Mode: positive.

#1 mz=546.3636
144.101 5 C7H14NO2+
236.149 100
237.152 12
390.249 8 C19H36NO7+
428.263 3
459.235 10
461.252 9
463.266 13
508.326 10
510.343 9 C28H48NO7+ loss of 2 H2O
526.336 11
528.352 14 C28H50NO8+ loss of H2O
529.355 4
544.347 10
546.363 32 C28H52NO9+ (precursor)
Annotation: Likely formula C28H51NO9 ([M+H]+, ion C28H52NO9+). (p = 0.83). Eluted at 4.9 min.

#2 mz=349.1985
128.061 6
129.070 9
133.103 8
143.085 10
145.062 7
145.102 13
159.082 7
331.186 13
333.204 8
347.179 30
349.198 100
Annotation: Best ion formula, uncertain: C18H30NaO5+. Eluted at 4.9 min.

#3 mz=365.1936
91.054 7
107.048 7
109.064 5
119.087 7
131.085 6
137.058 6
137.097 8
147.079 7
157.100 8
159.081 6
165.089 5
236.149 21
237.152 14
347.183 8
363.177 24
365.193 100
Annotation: Best ion formula, uncertain: C18H30NaO6+. Eluted at 4.9 min.

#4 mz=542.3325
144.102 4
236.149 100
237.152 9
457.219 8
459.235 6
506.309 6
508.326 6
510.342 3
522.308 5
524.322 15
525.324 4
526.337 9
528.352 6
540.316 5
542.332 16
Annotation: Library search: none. Formula candidates: C28H48NO9+, score 0.89. If C28H48NO9+: main product ions: 524.322 C28H46NO8+, 506.309 C28H44NO7+, 144.102 C7H14NO2+. Mass differences fit H2O to 524.322. Eluted at 4.9 min.

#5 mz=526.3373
144.101 4 C7H14NO2+
236.149 100
237.152 11
490.316 6 C28H44NO6+ loss of 2 H2O
492.332 15
506.310 6
508.326 35 C28H46NO7+ loss of H2O
509.330 11
510.340 10
526.336 5 C28H48NO8+ (precursor)
Annotation: Tentatively the lipid LDGTS 18:4;O2 (C28H47NO8, [M+H]+). (p = 0.58). Eluted at 5.0 min.

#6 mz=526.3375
144.102 5 C7H14NO2+
236.149 100
237.152 12
490.315 5 C28H44NO6+ loss of 2 H2O
492.331 11
506.311 10
508.327 38 C28H46NO7+ loss of H2O
509.330 12
510.341 9
524.320 5
526.336 5 C28H48NO8+ (precursor)
Annotation: Tentatively the lipid LDGTS 18:4;O2 (C28H47NO8, [M+H]+). (p = 0.58). Eluted at 5.0 min.

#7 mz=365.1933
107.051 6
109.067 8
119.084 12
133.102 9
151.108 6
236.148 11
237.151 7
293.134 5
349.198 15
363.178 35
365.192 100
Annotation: Best ion formula, uncertain: C18H30NaO6+. Eluted at 5.0 min.

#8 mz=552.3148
236.148 19
431.238 3
446.258 6
447.269 7
449.252 10
449.288 3
450.253 3
461.252 5 C24H38NaO7+ loss of C3H9NO2
462.254 29
463.264 29 C24H40NaO7+ loss of C3H7NO2
464.269 7
465.246 100
466.249 23
467.255 5
490.249 4
491.257 5
493.243 6
508.324 7 C26H47NNaO7+ loss of CO2
550.332 5
552.314 14 C27H47NNaO9+ (precursor)
Annotation: Best ion formula, uncertain: C27H47NNaO9+. (p = 0.51). Eluted at 5.0 min.

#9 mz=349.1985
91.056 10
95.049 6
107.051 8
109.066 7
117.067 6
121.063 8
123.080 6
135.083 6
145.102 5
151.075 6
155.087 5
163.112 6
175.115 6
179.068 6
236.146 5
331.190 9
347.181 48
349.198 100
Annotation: Best ion formula, uncertain: C18H30NaO5+. Possibly formed in the source. Eluted at 5.0 min.

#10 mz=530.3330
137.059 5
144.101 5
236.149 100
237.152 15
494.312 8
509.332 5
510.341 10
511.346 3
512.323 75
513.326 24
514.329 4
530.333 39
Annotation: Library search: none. Formula candidates: C27H48NO9+, score 0.73. Top candidate: [M+H]+ of C27H47NO9. If C27H48NO9+: main product ions: 512.323 C27H46NO8+, 494.312 C27H44NO7+, 144.101 C7H14NO2+, 137.059 C8H9O2+. Mass differences fit H2O to 512.323. Eluted at 5.1 min.

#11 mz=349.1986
93.069 4 C7H9+
95.085 4 C7H11+
105.069 3 C8H9+
107.049 6 C7H7O+
119.086 7 C9H11+
131.084 4
133.065 4 C9H9O+
134.064 3
135.080 6 C9H11O+
145.102 7
147.080 3 C10H11O+
147.117 3 C11H15+
154.124 5
157.100 4 C12H13+
159.117 5 C12H15+
161.096 4 C11H13O+
195.098 3
291.193 6 C16H28NaO3+ loss of C2H2O2
329.172 4
333.197 4
347.180 13
349.198 100 C18H30NaO5+ (precursor)
Annotation: Best ion formula, uncertain: C18H30NaO5+. Possibly formed in the source. (p = 0.75). Eluted at 5.2 min.

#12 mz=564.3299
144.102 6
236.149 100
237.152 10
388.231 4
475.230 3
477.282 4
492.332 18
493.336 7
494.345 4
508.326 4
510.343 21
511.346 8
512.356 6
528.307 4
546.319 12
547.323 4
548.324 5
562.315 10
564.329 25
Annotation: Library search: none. No formula scored well. Mass differences fit H2O to 546.319. Fragments with one fitting formula: 144.102 C7H14NO2+. Eluted at 5.4 min.

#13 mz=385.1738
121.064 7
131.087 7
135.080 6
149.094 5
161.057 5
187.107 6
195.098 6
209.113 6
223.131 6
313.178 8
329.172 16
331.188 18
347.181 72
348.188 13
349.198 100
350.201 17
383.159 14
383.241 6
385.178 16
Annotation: Best ion formula, uncertain: C18H31ClNaO5+. This scan alone may not settle the call. Eluted at 5.4 min.

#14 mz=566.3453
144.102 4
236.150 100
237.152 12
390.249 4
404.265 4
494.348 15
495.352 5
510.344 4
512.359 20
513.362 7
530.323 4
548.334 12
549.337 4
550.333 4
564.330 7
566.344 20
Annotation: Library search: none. Formula candidates: C29H53KNO7+, score 0.37. Mass differences fit H2O to 548.334. Eluted at 5.5 min.

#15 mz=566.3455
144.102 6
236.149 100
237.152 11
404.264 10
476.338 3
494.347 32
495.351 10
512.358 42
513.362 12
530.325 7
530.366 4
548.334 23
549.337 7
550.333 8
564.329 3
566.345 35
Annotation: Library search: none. No formula scored well. Mass differences fit H2O to 548.334. Fragments with one fitting formula: 144.102 C7H14NO2+. Eluted at 5.6 min.

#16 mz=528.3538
144.102 5 C7H14NO2+
162.113 3
236.149 100
237.152 12
390.250 6
423.274 12 C24H39O6+
424.279 4
445.257 9
451.269 6 C25H39O7+ loss of C3H11NO
510.342 25 C28H48NO7+ loss of H2O
511.347 8
526.335 5
528.353 52 C28H50NO8+ (precursor)
Annotation: Tentatively the lipid LDGTS 18:3;O2 (C28H49NO8, [M+H]+). (p = 0.71). Eluted at 5.7 min.

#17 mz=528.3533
144.102 5 C7H14NO2+
236.149 100
237.151 15
423.273 7 C24H39O6+
428.264 3
429.265 4
445.257 11
451.268 5 C25H39O7+ loss of C3H11NO
510.342 22 C28H48NO7+ loss of H2O
511.346 8
526.337 6
528.354 56 C28H50NO8+ (precursor)
Annotation: Tentatively the lipid LDGTS 18:3;O2 (C28H49NO8, [M+H]+). (p = 0.70). Eluted at 5.7 min.

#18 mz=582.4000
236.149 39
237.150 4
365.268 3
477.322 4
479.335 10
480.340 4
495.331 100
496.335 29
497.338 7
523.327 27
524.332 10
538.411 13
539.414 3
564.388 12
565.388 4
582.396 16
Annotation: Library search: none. No formula scored well. Mass differences fit H2O to 564.388, CO2 to 538.411, C3H9N to 523.327. Eluted at 5.8 min.

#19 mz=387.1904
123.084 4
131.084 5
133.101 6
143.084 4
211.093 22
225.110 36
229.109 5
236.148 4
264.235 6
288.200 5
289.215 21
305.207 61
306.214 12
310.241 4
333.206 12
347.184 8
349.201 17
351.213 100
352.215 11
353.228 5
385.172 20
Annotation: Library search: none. No formula scored well. Mass differences fit HCl to 351.213, H3PO4 to 289.215. Fragments with one fitting formula: 133.101 C10H13+. Eluted at 5.9 min.

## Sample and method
Sample origin: Ulva
MS platform: maXis
Preparation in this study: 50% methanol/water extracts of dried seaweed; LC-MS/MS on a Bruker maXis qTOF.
Extract: 50% methanol/water
Material: seaweed thallus
Dataset: Macroalgae samples from Kona, HI
